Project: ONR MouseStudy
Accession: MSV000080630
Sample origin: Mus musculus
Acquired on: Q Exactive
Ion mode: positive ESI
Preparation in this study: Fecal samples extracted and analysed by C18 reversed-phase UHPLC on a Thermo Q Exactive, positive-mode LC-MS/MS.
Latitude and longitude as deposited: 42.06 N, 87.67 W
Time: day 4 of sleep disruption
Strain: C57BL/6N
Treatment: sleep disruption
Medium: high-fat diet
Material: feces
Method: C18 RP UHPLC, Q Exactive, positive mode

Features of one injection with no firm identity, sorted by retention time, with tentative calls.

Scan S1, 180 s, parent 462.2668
126.022 100 C2H8NO3S+
462.267 75 C26H40NO4S+ (precursor)
337.252 69 C24H33O+
319.242 37 C24H31+
209.132 33 C16H17+
227.143 28 C16H19O+
208.064 28 C7H14NO4S+
199.148 19 C15H19+
338.256 19
159.117 17 C12H15+
-> Best ion formula, uncertain: C26H40NO4S+. (p = 0.64)

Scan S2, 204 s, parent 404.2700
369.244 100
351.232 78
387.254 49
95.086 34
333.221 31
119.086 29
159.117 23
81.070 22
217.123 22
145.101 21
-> Low-mass fragments fit 159.117 C12H15+, 145.101 C11H13+, 119.086 C9H11+, 95.086 C7H11+, 81.070 C6H9+.

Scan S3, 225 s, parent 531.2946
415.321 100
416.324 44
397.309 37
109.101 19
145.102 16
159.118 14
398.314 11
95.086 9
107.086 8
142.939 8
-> Likely formula C27H46O8S ([M+H]+, ion C27H47O8S+).

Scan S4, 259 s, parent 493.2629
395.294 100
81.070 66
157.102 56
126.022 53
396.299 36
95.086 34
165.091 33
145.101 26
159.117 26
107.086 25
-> Low-mass fragments fit 159.117 C12H15+, 157.102 C12H13+, 145.101 C11H13+, 107.086 C8H11+, 95.086 C7H11+, 81.070 C6H9+.

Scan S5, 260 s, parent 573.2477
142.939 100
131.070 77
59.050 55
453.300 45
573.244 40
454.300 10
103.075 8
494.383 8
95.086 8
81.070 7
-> Low-mass fragments fit 95.086 C7H11+, 81.070 C6H9+, 59.050 C3H7O+.

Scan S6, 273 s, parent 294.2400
294.240 100 C16H33NNaO2+ (precursor)
81.070 31 C6H9+
90.977 27
95.086 26 C7H11+
107.085 15 C8H11+
277.216 13 C16H30NaO2+ (loss of NH3)
121.101 12 C9H13+
109.101 12 C8H13+
67.055 11 C5H7+
119.086 10 C9H11+
-> Likely formula C16H33NO2 ([M+Na]+, ion C16H33NNaO2+). This ion alone may not settle the call. (p = 0.81)

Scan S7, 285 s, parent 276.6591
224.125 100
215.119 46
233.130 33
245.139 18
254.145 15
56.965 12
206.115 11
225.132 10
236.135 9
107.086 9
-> No confident match or formula.

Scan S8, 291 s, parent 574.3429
441.335 100 C24H45N2O5+
140.068 56 C5H8N4O+•
423.326 31
442.341 29
494.383 28
109.101 18 C8H13+
495.388 9
81.070 9 C6H9+
147.116 8 C11H15+
135.117 6 C10H15+
-> Best ion formula, uncertain: C26H48N5O9+. This spectrum alone may not be enough to confirm it. (p = 0.65)

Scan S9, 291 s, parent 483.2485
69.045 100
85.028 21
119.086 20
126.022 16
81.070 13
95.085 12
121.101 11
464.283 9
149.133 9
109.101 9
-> Low-mass fragments fit 149.133 C11H17+, 121.101 C9H13+, 119.086 C9H11+, 109.101 C8H13+, 95.085 C7H11+, 85.028 C4H5O2+, 81.070 C6H9+, 69.045 C3H5N2+. Tentative formulas, best first: C27H35N2O6+ (95% of fragment height).

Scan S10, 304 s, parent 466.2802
126.022 100
104.107 40 C5H14NO+
81.070 25 C6H9+
95.086 25 C7H11+
135.117 22 C10H15+
151.075 20 C9H11O2+
121.101 19 C9H13+
187.148 18 C14H19+
223.169 17 C14H23O2+
123.117 17 C9H15+
-> Best ion formula, uncertain: C25H40NO7+. This ion alone may not settle the call. (p = 0.69)

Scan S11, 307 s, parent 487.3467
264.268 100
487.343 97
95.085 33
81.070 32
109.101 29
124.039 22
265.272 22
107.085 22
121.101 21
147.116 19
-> Low-mass fragments fit 147.116 C11H15+, 121.101 C9H13+, 109.101 C8H13+, 107.085 C8H11+, 95.085 C7H11+, 81.070 C6H9+.

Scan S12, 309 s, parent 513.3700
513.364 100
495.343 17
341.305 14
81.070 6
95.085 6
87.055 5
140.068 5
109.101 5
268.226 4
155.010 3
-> Low-mass fragments fit 109.101 C8H13+, 95.085 C7H11+, 87.055 C3H7N2O+, 81.070 C6H9+.

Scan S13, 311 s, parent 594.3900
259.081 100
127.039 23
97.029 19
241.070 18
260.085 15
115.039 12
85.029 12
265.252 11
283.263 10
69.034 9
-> Low-mass fragments fit 115.039 C5H7O3+, 85.029 C4H5O2+, 69.034 C4H5O+.

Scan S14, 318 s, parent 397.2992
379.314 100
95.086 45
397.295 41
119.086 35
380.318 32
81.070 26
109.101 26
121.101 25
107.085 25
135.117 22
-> Low-mass fragments fit 135.117 C10H15+, 121.101 C9H13+, 119.086 C9H11+, 109.101 C8H13+, 107.085 C8H11+, 95.086 C7H11+, 81.070 C6H9+.

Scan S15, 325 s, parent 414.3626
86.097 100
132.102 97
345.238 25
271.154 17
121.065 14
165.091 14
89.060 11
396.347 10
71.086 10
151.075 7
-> Low-mass fragments fit 89.060 C4H9O2+, 86.097 C5H12N+, 71.086 C5H11+.
